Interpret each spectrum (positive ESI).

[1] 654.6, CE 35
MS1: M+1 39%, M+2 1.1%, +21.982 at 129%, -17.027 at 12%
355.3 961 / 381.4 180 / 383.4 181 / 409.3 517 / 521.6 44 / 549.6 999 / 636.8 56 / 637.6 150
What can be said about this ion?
Best ion formula, uncertain: C39H76NO6+. A better scan would help confirm this. Eluted at 99.6 min.

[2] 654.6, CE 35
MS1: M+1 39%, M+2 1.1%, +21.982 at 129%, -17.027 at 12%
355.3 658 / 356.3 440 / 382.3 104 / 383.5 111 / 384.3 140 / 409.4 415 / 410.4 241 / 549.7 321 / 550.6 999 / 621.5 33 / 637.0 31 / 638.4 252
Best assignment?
Best ion formula, uncertain: C39H76NO6+. A better scan would help confirm this. Eluted at 99.6 min.

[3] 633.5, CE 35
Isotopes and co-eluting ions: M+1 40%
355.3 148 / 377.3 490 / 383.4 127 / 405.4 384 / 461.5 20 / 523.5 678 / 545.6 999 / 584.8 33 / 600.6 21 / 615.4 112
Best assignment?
Best ion formula, uncertain: C37H70NaO6+. This ion alone may not settle the call. Eluted at 99.6 min.

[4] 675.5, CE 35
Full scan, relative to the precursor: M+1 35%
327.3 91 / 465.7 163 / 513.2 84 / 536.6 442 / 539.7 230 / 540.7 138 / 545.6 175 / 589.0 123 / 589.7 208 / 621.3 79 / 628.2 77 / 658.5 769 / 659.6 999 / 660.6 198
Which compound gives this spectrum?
Reads as inorganic or metal-containing ion. Eluted at 99.6 min.

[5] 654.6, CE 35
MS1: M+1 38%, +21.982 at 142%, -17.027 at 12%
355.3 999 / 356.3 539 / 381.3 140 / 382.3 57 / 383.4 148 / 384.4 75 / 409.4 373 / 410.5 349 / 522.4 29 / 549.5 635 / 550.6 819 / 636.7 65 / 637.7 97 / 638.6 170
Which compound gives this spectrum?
Best ion formula, uncertain: C39H76NO6+. Eluted at 99.6 min.

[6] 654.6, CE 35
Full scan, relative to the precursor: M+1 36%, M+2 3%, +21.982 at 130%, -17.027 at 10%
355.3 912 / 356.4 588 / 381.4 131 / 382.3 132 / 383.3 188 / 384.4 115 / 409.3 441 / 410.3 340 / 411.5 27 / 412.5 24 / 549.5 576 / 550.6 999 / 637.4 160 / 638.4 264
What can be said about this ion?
Best ion formula, uncertain: C39H76NO6+. A better scan would help confirm this. Eluted at 99.7 min.

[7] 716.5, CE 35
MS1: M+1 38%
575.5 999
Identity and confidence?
Best ion formula, uncertain: C39H75NO8P+. A better scan would help confirm this. Eluted at 99.8 min.

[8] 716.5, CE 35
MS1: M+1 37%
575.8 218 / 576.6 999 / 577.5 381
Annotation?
Best ion formula, uncertain: C39H75NO8P+. A better scan would help confirm this. Eluted at 99.9 min.

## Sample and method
Listed for the study as a whole: food metagenome, blank sample
Mass spectrometer: LTQ-FT (Thermo Fisher Scientific)
Sample metadata: organism: food metagenome; food: Cheeses (processed)
Study: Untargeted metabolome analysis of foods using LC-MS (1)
